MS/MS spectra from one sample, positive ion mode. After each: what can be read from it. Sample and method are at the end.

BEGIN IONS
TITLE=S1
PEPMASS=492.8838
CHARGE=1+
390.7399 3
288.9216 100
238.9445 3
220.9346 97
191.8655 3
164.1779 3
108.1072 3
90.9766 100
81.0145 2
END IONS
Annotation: Likely inorganic or metal-containing ion. Retention 6.3 min.

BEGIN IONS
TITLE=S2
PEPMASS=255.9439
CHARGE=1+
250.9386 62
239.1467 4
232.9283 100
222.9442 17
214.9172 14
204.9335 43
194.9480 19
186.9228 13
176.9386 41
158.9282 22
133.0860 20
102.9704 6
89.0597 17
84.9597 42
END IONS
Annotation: Likely inorganic or metal-containing ion. Retention 6.4 min.

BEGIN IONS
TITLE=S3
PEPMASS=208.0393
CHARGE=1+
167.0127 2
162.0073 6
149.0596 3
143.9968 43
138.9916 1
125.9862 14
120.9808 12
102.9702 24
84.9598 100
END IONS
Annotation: Reads as calcium adduct ion (CaC7H10N3O2+). Retention 6.4 min.

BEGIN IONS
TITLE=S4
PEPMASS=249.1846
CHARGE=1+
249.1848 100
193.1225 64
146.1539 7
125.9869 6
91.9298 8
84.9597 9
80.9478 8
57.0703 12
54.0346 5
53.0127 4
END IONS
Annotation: Ion C16H25O2+, likely [M+H]+ of C16H24O2; structure open. A better scan would help confirm this. Retention 6.4 min.
Peak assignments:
  57.0703 = C4H9+
  193.1225 = C12H17O2+ loss of C4H8
  249.1848 = C16H25O2+ (precursor)
Structure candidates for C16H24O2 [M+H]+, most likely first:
  1-(4-butoxyphenyl)-3,3-dimethylbutan-1-one, CCCCOc1ccc(C(=O)CC(C)(C)C)cc1, p=0.10
  CCC(C)(C)C(=O)c1ccc(OC(C)(C)C)cc1, p=0.03
  none of these, p=0.87

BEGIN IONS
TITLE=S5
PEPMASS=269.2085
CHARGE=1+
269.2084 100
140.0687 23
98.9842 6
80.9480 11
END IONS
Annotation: Composition C14H30NaO3+; not identified further. Another ion of the same compound would help confirm this. Retention 6.3 min.

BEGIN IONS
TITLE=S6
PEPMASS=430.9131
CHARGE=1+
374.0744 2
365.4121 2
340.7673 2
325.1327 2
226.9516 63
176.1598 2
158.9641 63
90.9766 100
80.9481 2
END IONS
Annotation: Reads as salt cluster ion (C6H6O12Na7+). Retention 6.3 min.

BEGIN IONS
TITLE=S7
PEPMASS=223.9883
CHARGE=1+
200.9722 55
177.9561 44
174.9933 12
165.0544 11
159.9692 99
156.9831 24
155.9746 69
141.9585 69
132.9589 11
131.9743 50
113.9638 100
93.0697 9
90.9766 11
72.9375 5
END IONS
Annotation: Likely inorganic or metal-containing ion. Retention 6.4 min.

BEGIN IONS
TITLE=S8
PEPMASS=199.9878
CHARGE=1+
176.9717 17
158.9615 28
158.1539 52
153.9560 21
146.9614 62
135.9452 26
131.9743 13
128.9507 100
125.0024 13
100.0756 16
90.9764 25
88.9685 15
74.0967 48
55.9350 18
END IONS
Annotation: Likely inorganic or metal-containing ion. Retention 6.3 min.

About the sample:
This injection: blank or medium control
